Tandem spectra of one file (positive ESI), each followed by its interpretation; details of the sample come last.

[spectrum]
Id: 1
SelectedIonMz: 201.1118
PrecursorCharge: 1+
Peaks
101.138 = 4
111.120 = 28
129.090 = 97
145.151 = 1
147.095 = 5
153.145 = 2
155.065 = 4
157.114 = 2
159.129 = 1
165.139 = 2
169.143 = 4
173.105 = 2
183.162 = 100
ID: Tentative composition C10H17O4+. This scan alone may not settle the call. Some main peaks are unassigned, so the spectrum may be mixed. Eluted at 7.5 min.

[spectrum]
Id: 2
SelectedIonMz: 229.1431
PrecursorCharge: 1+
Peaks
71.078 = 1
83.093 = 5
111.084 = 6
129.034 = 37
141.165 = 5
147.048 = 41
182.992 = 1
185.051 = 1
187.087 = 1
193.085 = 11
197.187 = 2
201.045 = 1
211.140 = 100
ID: Ion formula C12H21O4+; adduct and structure open. This scan alone may not settle the call. Some main peaks are unassigned, so the spectrum may be mixed. Eluted at 7.5 min.

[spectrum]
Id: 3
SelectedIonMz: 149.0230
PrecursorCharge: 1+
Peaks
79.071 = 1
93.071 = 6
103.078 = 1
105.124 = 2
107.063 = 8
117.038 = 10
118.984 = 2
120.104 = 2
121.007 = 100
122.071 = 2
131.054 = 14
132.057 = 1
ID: Tentative composition C8H5O3+. This scan alone may not settle the call. Some main peaks are unassigned, so the spectrum may be mixed. Eluted at 7.5 min.

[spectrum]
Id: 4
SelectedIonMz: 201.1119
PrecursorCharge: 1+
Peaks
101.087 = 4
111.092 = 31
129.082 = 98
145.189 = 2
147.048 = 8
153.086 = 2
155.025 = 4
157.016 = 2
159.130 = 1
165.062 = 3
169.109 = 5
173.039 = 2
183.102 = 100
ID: Tentative composition C10H17O4+. This scan alone may not settle the call. Some main peaks are unassigned, so the spectrum may be mixed. Eluted at 7.5 min.

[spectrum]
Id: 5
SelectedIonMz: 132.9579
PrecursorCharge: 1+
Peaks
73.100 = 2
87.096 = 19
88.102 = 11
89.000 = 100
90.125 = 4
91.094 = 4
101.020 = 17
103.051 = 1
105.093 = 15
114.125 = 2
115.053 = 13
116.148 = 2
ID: Likely inorganic or metal-containing ion. This scan alone may not settle the call. Eluted at 7.5 min.

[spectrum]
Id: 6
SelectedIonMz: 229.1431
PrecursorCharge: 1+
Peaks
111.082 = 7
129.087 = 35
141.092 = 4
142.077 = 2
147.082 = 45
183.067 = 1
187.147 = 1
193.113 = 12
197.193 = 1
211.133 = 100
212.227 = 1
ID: C12H21O4+; most likely C12H20O4 as [M+H]+. No structure assigned. Eluted at 7.6 min.
Annotated peaks: 111.082 = C7H11O+; 141.092 = C8H13O2+ loss of C4H8O2; 211.133 = C12H19O3+ loss of H2O

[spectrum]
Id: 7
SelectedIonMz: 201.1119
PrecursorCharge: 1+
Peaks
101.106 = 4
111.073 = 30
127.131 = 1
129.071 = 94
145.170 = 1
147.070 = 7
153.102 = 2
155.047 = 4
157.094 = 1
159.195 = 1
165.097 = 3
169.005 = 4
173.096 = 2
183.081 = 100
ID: Tentative composition C10H17O4+. This scan alone may not settle the call. Some main peaks are unassigned, so the spectrum may be mixed. Eluted at 7.6 min.

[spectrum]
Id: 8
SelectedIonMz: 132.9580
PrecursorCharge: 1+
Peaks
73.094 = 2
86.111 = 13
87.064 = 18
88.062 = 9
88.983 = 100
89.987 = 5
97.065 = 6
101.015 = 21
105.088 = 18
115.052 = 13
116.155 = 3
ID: Likely inorganic or metal-containing ion. This scan alone may not settle the call. Eluted at 7.6 min.

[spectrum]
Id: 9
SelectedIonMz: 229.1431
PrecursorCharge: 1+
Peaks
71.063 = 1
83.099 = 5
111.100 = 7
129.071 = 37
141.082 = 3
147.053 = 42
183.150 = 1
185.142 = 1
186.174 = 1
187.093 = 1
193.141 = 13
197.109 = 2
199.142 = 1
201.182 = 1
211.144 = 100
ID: Tentative composition C12H21O4+. This scan alone may not settle the call. Some main peaks are unassigned, so the spectrum may be mixed. Eluted at 7.6 min.

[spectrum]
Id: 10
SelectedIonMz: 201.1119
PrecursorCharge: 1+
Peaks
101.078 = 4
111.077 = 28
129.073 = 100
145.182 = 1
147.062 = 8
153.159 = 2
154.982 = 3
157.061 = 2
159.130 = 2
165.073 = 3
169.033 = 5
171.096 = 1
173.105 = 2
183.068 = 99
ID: Tentative composition C10H17O4+. This scan alone may not settle the call. Some main peaks are unassigned, so the spectrum may be mixed. Eluted at 7.6 min.

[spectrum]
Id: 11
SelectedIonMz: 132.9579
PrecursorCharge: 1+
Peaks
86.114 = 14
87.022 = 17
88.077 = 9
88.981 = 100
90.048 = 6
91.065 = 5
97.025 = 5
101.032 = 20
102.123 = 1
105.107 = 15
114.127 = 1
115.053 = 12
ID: Likely inorganic or metal-containing ion. This scan alone may not settle the call. Eluted at 7.6 min.

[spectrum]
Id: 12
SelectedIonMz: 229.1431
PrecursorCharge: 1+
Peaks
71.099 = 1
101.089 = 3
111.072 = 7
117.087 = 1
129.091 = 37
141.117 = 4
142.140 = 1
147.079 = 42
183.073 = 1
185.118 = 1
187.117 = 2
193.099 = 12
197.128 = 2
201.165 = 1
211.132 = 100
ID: Tentative composition C12H21O4+. This scan alone may not settle the call. Eluted at 7.6 min.
Annotated peaks: 129.091 = C7H13O2+; 147.079 = C10H11O+ loss of C2H10O3; 211.132 = C12H19O3+ loss of H2O

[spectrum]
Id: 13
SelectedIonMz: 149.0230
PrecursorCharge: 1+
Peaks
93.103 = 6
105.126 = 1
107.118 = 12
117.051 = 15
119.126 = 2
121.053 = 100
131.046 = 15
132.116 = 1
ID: Tentative composition C8H5O3+. This scan alone may not settle the call. Some main peaks are unassigned, so the spectrum may be mixed. Eluted at 7.6 min.

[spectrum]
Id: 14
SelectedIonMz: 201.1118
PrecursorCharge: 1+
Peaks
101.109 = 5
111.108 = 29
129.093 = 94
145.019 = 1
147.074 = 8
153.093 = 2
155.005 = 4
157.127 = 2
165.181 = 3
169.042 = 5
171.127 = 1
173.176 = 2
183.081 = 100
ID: Tentative composition C10H17O4+. This scan alone may not settle the call. Some main peaks are unassigned, so the spectrum may be mixed. Eluted at 7.6 min.

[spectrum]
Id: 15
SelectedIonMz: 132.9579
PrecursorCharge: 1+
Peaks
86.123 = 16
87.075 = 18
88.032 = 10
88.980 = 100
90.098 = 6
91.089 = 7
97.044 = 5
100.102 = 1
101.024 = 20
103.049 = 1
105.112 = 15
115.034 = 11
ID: Likely inorganic or metal-containing ion. This scan alone may not settle the call. Eluted at 7.6 min.

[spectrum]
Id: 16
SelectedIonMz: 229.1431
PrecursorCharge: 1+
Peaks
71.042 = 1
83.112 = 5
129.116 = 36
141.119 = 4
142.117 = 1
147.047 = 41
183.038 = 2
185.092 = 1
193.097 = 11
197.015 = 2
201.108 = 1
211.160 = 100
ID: Tentative composition C12H21O4+. This scan alone may not settle the call. Some main peaks are unassigned, so the spectrum may be mixed. Eluted at 7.6 min.

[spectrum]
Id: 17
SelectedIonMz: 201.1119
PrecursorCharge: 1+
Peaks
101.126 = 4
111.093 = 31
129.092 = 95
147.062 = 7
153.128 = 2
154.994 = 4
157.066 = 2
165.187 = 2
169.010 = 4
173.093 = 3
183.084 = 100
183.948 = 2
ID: Tentative composition C10H17O4+. This scan alone may not settle the call. Some main peaks are unassigned, so the spectrum may be mixed. Eluted at 7.6 min.

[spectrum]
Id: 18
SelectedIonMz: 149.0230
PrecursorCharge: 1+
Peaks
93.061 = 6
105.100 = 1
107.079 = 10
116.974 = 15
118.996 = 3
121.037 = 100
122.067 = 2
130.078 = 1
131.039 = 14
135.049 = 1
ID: Tentative composition C8H5O3+. This scan alone may not settle the call. Some main peaks are unassigned, so the spectrum may be mixed. Eluted at 7.6 min.

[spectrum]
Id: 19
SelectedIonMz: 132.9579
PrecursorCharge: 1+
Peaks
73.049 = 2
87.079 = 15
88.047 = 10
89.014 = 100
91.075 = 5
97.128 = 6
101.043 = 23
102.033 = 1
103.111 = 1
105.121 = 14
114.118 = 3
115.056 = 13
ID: Likely inorganic or metal-containing ion. This scan alone may not settle the call. Eluted at 7.6 min.

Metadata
Source: Homo sapiens
Instrument: LTQ Orbitrap Velos (Thermo Scientific)
Study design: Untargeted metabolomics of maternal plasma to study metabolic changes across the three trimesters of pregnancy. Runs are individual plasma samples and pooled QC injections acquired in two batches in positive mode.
Material: maternal plasma
Project: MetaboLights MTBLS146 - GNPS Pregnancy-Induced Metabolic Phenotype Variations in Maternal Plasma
